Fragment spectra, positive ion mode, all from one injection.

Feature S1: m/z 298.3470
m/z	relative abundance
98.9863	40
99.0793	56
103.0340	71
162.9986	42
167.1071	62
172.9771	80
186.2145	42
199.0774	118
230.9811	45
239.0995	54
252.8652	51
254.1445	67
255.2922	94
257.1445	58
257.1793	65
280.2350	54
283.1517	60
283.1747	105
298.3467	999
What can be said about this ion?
Best ion formula, uncertain: C20H44N+. Elutes at 600 s.

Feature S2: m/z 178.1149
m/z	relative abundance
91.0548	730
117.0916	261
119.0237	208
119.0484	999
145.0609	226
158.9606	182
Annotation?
No annotation. Elutes at 180 s.

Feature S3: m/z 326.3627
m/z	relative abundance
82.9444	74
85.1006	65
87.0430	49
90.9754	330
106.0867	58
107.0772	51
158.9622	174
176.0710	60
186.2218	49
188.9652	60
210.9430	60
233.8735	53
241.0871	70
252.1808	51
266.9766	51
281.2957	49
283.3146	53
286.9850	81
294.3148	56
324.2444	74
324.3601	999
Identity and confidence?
Fragments with one fitting formula: 106.0867 C4H12NO2+, 85.1006 C6H13+. Elutes at 618 s.

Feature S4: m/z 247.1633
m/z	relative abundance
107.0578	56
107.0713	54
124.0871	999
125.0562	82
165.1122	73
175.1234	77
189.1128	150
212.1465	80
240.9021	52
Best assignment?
The ion at 124.0871 would be the monomer if this is a proton-bound dimer. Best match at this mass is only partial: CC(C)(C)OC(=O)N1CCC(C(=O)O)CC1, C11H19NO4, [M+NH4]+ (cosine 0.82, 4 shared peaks). Elutes at 353 s.

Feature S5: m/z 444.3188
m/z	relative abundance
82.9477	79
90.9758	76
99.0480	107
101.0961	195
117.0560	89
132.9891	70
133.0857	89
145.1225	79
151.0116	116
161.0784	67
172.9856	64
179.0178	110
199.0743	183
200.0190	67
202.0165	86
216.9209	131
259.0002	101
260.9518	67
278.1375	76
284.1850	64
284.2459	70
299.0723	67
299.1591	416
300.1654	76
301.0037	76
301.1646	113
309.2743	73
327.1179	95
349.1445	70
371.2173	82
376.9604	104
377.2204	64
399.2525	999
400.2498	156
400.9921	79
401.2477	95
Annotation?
Fragments with one fitting formula: 145.1225 C8H17O2+, 101.0961 C6H13O+. Elutes at 594 s.

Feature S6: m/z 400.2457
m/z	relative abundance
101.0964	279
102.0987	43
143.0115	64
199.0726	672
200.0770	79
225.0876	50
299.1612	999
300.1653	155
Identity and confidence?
Fragments with one fitting formula: 101.0964 C6H13O+. Candidate ion formulas, none certain: C17H39NO7P+ (score 0.49, explains 66%). Elutes at 615 s.

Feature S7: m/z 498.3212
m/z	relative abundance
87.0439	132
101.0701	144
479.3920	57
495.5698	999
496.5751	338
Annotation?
Fragments with one fitting formula: 101.0701 C4H9N2O+, 87.0439 C4H7O2+. Elutes at 560 s.

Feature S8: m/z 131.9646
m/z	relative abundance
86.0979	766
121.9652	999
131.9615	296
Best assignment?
Reads as inorganic or metal-containing ion. Elutes at 612 s.

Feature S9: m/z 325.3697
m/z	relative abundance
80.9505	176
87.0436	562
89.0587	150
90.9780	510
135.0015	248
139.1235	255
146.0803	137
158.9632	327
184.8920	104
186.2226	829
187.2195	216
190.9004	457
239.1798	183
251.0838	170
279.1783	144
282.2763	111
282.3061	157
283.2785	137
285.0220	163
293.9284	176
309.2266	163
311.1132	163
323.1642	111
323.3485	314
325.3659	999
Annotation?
Fragments with one fitting formula: 89.0587 C4H9O2+, 87.0436 C4H7O2+. Elutes at 617 s.

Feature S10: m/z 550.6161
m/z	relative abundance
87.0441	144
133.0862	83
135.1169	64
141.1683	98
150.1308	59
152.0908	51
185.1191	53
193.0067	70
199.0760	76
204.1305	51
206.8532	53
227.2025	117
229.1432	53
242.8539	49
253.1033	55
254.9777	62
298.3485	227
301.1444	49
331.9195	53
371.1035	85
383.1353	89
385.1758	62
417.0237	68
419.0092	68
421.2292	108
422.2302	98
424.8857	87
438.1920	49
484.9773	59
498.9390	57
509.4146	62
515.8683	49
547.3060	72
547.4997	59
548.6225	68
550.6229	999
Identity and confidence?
Fragments with one fitting formula: 135.1169 C10H15+, 133.0862 C6H13O3+, 87.0441 C4H7O2+. Elutes at 596 s.

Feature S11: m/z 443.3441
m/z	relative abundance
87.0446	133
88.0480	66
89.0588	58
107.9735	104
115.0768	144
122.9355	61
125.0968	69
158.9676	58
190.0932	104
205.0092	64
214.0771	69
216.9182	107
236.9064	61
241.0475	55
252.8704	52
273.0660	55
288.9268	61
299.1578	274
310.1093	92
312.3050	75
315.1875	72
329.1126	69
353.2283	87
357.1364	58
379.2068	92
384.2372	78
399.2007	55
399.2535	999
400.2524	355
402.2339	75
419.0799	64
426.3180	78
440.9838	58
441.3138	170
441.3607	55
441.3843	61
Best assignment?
Fragments with one fitting formula: 125.0968 C8H13O+, 89.0588 C4H9O2+, 87.0446 C4H7O2+. Elutes at 617 s.

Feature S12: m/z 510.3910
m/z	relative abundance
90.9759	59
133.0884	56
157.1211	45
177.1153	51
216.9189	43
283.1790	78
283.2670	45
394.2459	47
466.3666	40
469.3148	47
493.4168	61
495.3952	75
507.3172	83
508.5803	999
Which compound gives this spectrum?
Best ion formula, uncertain: C26H57NO6P+. Much of the strong signal is not assigned to this ion. Elutes at 609 s.

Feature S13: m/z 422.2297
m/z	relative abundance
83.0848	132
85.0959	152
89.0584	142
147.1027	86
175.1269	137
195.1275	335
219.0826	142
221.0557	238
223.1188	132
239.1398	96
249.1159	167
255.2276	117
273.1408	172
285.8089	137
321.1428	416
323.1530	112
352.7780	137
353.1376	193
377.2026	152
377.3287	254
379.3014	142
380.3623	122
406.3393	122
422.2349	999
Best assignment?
Best ion formula, uncertain: C17H38NNaO7P+. This scan alone may not settle the call. Elutes at 536 s.

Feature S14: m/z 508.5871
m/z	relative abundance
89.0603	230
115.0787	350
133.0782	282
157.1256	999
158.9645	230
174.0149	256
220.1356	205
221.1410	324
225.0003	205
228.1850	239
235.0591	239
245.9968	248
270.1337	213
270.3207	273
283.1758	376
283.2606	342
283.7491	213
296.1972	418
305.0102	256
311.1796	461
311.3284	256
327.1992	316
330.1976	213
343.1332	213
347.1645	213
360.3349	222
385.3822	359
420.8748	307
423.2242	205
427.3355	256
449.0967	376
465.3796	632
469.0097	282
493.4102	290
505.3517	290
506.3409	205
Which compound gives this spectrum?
Fragments with one fitting formula: 89.0603 C4H9O2+. Elutes at 565 s.

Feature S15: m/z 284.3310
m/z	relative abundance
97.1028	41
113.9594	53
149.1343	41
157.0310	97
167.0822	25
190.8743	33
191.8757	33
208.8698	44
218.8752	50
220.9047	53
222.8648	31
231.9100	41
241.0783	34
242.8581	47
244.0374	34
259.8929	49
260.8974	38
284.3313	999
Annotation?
Best ion formula, uncertain: C19H42N+. This scan alone may not settle the call. Elutes at 529 s.

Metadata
Acquired on: maXis
Study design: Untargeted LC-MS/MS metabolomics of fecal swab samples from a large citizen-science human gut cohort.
This injection: run type: blank
Data set: AmericanGut3K dataset
Tags: Fecal
Repository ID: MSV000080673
